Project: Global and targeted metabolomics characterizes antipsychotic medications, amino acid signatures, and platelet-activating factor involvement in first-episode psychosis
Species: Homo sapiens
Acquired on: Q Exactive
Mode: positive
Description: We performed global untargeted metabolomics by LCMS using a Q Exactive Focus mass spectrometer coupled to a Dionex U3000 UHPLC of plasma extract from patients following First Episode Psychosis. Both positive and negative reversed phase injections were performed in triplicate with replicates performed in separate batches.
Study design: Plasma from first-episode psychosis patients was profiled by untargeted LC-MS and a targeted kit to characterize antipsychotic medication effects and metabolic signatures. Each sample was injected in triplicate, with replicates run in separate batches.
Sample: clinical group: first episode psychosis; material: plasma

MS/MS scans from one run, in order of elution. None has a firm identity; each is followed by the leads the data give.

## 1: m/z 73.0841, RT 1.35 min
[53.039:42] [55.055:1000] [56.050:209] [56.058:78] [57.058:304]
Likely formula C4H9N ([M+H]+, ion C4H10N+). What was isolated is the M+1 isotope of that ion.

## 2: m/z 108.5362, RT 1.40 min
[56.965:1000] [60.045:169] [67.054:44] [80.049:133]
Not annotated.

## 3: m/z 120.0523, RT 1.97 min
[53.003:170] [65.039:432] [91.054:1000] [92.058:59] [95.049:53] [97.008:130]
Ion formula probably C8H7O+. What was isolated is the M+1 isotope of that ion.

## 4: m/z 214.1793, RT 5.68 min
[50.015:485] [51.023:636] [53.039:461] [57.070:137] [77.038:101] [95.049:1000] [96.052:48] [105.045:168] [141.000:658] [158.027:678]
Low-mass fragments fit 57.070 C4H9+, 53.039 C4H5+.

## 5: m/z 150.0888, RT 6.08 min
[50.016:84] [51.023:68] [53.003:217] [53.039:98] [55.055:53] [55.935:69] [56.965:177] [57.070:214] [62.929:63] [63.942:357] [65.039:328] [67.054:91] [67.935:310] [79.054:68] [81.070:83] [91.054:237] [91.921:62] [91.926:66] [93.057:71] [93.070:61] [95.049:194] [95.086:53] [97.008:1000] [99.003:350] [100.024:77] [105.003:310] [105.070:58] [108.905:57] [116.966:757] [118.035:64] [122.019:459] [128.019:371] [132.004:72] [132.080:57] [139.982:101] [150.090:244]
Ion formula C7H13NNaO+; adduct and structure open. Another ion of the same compound would help confirm this. Much of the strong signal is not assigned to this ion.

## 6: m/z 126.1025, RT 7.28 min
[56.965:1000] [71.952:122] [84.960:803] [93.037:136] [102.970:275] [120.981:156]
Ion formula probably C6H12N3+. The call may need more than this one scan. Much of the strong signal is not assigned to this ion.

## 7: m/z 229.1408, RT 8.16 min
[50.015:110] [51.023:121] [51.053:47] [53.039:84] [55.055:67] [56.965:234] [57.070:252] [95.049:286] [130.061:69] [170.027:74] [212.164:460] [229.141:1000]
Low-mass fragments fit 57.070 C4H9+.

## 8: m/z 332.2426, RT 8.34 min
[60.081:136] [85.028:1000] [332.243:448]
Tentatively the lipid CAR 10:0;O (C17H33NO5, [M+H]+).
Annotated peaks: 60.081 = C3H10N+; 85.028 = C4H5O2+; 332.243 = precursor
